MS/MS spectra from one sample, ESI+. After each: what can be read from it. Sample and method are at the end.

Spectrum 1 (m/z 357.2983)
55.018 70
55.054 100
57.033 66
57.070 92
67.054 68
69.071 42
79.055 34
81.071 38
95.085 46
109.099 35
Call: C21H41O4+; most likely C21H40O4 as [M+H]+. No structure assigned. Class: Glycerolipids. Estimated probability 0.96. RT 3.4 min.
Fragment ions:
- 95.085 C7H11+
- 81.071 C6H9+
- 79.055 C6H7+
- 69.071 C5H9+
- 67.054 C5H7+
- 57.070 C4H9+
- 57.033 C3H5O+
- 55.054 C4H7+
- 55.018 C3H3O+

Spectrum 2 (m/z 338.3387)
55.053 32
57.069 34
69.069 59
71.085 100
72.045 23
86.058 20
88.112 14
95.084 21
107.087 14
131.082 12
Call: C22H44NO+; most likely C22H43NO as [M+H]+. No structure assigned. Estimated probability 0.74. RT 4.5 min.
Fragment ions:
- 88.112 C5H14N+
- 72.045 C3H6NO+
- 71.085 C5H11+
- 69.069 C5H9+
- 57.069 C4H9+
- 55.053 C4H7+

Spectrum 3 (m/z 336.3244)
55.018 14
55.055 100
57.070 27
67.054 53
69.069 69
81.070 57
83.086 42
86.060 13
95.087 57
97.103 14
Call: A weak lead: FA 22:2 amide, C22H41NO, [M+H]+. Estimated probability 0.58. RT 4.0 min.
Fragment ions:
- 95.087 C7H11+
- 86.060 C4H8NO+
- 83.086 C6H11+
- 81.070 C6H9+
- 69.069 C5H9+
- 67.054 C5H7+
- 57.070 C4H9+
- 55.055 C4H7+
- 55.018 C3H3O+

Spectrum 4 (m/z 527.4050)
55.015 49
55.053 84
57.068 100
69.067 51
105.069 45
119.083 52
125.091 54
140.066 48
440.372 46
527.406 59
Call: By mass alone: 55.053 C4H7+. RT 4.6 min.

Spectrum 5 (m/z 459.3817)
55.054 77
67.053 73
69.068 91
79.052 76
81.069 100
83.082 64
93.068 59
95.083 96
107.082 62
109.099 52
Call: Composition C30H51O3+; not identified further. Some main peaks are unassigned, so the spectrum may be mixed. RT 3.6 min.

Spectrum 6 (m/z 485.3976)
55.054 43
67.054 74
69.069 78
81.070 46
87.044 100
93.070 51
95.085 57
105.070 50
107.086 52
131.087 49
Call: By mass alone: 107.086 C8H11+, 105.070 C8H9+, 93.070 C7H9+, 87.044 C4H7O2+, 81.070 C6H9+, 69.069 C5H9+, 67.054 C5H7+, 55.054 C4H7+. RT 4.7 min.

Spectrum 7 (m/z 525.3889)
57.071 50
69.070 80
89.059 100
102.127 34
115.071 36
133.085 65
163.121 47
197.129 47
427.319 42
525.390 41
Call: By mass alone: 102.127 C6H16N+, 89.059 C4H9O2+, 69.070 C5H9+, 57.071 C4H9+. Possible markers: 89.059 (polyethylene glycol unit). Ranked ion formulas (unconfirmed): C29H53N2O6+ 0.17. RT 4.7 min.

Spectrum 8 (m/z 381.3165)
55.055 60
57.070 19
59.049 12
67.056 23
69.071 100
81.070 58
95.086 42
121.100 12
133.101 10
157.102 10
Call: Tentative composition C27H41O+. Estimated probability 0.64. RT 4.4 min.
Fragment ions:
- 157.102 C12H13+
- 133.101 C10H13+
- 121.100 C9H13+
- 95.086 C7H11+
- 81.070 C6H9+
- 69.071 C5H9+
- 59.049 C3H7O+
- 57.070 C4H9+
- 55.055 C4H7+

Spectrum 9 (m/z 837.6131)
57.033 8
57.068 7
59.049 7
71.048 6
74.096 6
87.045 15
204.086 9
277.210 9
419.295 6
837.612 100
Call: By mass alone: 87.045 C4H7O2+, 74.096 C4H12N+, 59.049 C3H7O+, 57.033 C3H5O+. RT 4.7 min.

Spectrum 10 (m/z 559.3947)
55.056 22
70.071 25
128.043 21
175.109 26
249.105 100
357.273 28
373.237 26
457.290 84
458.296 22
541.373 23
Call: Not annotated. RT 4.2 min.

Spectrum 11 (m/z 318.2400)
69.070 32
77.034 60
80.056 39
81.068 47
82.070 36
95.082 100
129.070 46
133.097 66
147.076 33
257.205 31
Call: Tentative composition C20H32NO2+. A better scan would help confirm this. Some main peaks are unassigned, so the spectrum may be mixed. RT 3.4 min.

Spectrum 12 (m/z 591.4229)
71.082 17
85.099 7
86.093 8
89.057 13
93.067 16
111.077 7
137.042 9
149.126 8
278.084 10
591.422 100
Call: Tentative composition C31H60NO9+. What was isolated is the M+1 isotope of that ion. RT 3.5 min.

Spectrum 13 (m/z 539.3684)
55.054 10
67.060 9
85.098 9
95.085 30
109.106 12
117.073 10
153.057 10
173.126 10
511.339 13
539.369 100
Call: Losses from the precursor: C2H4 to 511.339. By mass alone: 55.054 C4H7+. RT 4.4 min.

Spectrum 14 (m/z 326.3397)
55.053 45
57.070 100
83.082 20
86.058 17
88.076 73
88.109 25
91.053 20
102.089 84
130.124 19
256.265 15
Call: C21H44NO+; most likely C21H43NO as [M+H]+. No structure assigned. RT 4.5 min.

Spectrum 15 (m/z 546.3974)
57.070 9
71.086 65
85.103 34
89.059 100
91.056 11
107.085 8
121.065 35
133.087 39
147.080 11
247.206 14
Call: Tentatively CCCCCCCCCc1ccc(OCCOCCOCCOCCOCCOCCOCCO)cc1 or a related isomer (C29H52O8, [M+NH4]+). Estimated probability 0.51. RT 3.5 min.
Ranked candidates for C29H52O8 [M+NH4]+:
- CCCCCCCCCc1ccc(OCCOCCOCCOCCOCCOCCOCCO)cc1 0.40
- CCCCCCC(C)(C)c1ccc(OCCOCCOCCOCCOCCOCCOCCO)cc1 0.04
- not listed 0.56
Fragment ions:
- 247.206 C17H27O+
- 147.080 C10H11O+
- 121.065 C8H9O+
- 107.085 C8H11+
- 71.086 C5H11+
- 57.070 C4H9+

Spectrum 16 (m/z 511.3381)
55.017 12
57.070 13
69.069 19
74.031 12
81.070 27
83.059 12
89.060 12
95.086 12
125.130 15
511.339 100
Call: By mass alone: 95.086 C7H11+, 89.060 C4H9O2+, 81.070 C6H9+, 69.069 C5H9+, 57.070 C4H9+, 55.017 C3H3O+. Possible markers: 89.060 (polyethylene glycol unit). RT 4.2 min.

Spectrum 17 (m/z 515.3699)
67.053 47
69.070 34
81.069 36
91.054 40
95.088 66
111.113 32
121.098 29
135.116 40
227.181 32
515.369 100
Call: By mass alone: 69.070 C5H9+. RT 4.0 min.

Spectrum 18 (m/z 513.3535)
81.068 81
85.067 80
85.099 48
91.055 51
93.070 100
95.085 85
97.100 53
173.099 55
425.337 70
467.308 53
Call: By mass alone: 97.100 C7H13+, 93.070 C7H9+, 91.055 C7H7+. Possible markers: 91.055 (benzyl or tropylium). Ranked ion formulas (unconfirmed): C27H49N2O7+ 0.25. RT 4.1 min.

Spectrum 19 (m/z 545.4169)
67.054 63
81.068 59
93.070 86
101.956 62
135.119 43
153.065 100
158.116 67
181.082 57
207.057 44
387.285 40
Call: By mass alone: 93.070 C7H9+. RT 4.1 min.

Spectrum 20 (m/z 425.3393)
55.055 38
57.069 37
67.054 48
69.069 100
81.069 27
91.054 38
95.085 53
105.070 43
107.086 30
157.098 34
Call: Tentative composition C29H45O2+. Class: Steroids and steroid derivatives. Estimated probability 0.60. RT 3.8 min.
Fragment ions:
- 107.086 C8H11+
- 105.070 C8H9+
- 95.085 C7H11+
- 91.054 C7H7+
- 81.069 C6H9+
- 69.069 C5H9+
- 67.054 C5H7+
- 57.069 C4H9+
- 55.055 C4H7+

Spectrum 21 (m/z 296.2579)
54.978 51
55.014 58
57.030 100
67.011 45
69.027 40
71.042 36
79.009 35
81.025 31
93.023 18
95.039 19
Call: Composition C18H34NO2+; not identified further. A better scan would help confirm this. Some main peaks are unassigned, so the spectrum may be mixed. RT 3.4 min.

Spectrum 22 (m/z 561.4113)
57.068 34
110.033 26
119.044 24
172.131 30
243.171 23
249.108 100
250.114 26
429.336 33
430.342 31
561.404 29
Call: No confident match or formula. RT 4.2 min.

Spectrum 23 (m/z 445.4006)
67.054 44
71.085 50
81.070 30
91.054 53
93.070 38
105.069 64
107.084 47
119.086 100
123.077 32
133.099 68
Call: By mass alone: 119.086 C9H11+, 93.070 C7H9+, 81.070 C6H9+, 71.085 C5H11+. RT 4.7 min.

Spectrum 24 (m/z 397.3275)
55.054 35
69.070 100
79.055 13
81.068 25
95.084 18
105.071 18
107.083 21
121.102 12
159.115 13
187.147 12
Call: Tentative composition C24H45O4+. A better scan would help confirm this. Estimated probability 0.76. RT 4.3 min.
Ranked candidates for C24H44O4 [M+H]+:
- CCCCCCOC(=O)CCCCCCCC1OC1CC1OC1CCCCC 0.03
- CCCCC(C)C(O)CC=C1CCC(O)C1CCCCCCC(=O)OCCC 0.03
- CCOC(=O)CCCCCCC1C(=CCC(O)CCCC(C)(C)C)CCC1O 0.03
- CCCCCC(O)CC=C1CCC(O)C1CCCCCCC(=O)OCCCC 0.03
- CCCCC(CC)C(O)CC=C1CCC(O)C1CCCCCCC(=O)OCC 0.03
- not listed 0.85
Fragment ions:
- 187.147 C14H19+
- 121.102 C9H13+
- 105.071 C8H9+
- 95.084 C7H11+
- 79.055 C6H7+
- 69.070 C5H9+
- 55.054 C4H7+

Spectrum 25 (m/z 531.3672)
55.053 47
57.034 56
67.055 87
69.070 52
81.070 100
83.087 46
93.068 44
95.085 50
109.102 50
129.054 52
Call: By mass alone: 109.102 C8H13+, 83.087 C6H11+, 81.070 C6H9+, 69.070 C5H9+, 67.055 C5H7+, 57.034 C3H5O+, 55.053 C4H7+. RT 3.6 min.

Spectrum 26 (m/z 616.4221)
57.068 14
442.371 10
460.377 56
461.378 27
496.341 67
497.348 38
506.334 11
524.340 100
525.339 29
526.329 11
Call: By mass alone: 57.068 C4H9+. RT 3.9 min.

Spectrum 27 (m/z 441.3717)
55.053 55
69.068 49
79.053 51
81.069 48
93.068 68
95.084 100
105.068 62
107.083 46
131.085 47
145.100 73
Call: C30H49O2+; most likely C30H48O2 as [M+H]+. No structure assigned. Class: Prenol lipids. Estimated probability 0.77. RT 3.6 min.
Ranked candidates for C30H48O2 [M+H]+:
- Soyaspongenol C, CC1(C)C=CC2(C)CCC3(C)C(=CCC4C5(C)CCC(O)C(C)(CO)C5CCC43C)C2C1 0.08
- betulone, C=C(C)C1CCC2(CO)CCC3(C)C(CCC4C5(C)CCC(=O)C(C)(C)C5CCC43C)C12 0.08
- allobetulone, CC1(C)CCC23CCC4(C)C(CCC5C6(C)CCC(=O)C(C)(C)C6CCC54C)C2C1OC3 0.06
- not listed 0.78
Fragment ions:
- 145.100 C11H13+
- 131.085 C10H11+
- 95.084 C7H11+
- 81.069 C6H9+
- 79.053 C6H7+
- 69.068 C5H9+
- 55.053 C4H7+

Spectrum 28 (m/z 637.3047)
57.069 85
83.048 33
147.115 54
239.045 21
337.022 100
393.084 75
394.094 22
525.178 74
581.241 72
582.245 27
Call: C33H51O8P2+; most likely C33H50O8P2 as [M+H]+. No structure assigned. Estimated probability 0.76. RT 4.2 min.
Ranked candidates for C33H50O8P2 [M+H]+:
- CC(C)(C)c1ccc(OP2(=O)OCC3(CO2)COP(=O)(Oc2ccc(C(C)(C)C)cc2C(C)(C)C)OC3)c(C(C)(C)C)c1 0.48
- not listed 0.52
Fragment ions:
- 581.241 C29H43O8P2+
- 525.178 C25H35O8P2+
- 393.084 C15H23O8P2+
- 147.115 C11H15+
- 83.048 C5H7O+
- 57.069 C4H9+

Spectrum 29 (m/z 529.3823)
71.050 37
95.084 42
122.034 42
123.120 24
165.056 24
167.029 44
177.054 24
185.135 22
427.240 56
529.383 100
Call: By mass alone: 71.050 C4H7O+. RT 4.1 min.

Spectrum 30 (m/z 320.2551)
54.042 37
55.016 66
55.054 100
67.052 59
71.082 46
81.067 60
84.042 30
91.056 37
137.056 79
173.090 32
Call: By mass alone: 55.054 C4H7+. RT 3.2 min.

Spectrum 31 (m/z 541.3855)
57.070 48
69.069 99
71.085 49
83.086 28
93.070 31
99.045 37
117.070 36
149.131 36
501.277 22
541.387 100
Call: By mass alone: 117.070 C9H9+, 99.045 C5H7O2+, 93.070 C7H9+, 83.086 C6H11+, 71.085 C5H11+, 69.069 C5H9+, 57.070 C4H9+. RT 4.4 min.

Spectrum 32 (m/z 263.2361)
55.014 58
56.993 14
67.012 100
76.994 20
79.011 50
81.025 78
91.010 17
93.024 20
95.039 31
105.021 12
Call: Composition C18H31O+; not identified further. A better scan would help confirm this. Some main peaks are unassigned, so the spectrum may be mixed. RT 3.2 min.

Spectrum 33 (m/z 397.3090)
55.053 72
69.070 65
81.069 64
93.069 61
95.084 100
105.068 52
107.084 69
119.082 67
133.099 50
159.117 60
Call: Tentative composition C27H41O2+. Some main peaks are unassigned, so the spectrum may be mixed. RT 3.3 min.

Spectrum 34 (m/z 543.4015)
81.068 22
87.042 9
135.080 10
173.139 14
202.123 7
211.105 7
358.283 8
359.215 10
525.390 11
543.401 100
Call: Losses from the precursor: H2O to 525.390. RT 4.2 min.

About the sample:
Organism listed for the study: Marine sponges, algae and tunicates
Study design: The study prioritised one sponge extract containing a new alkaloid family.
Method: UPLC-QTOF MS/MS, Agilent 6545
Extract: n-BuOH partition of EtOH extract
Material: marine sponge n-BuOH extract
Study: Marine Specimens Lab
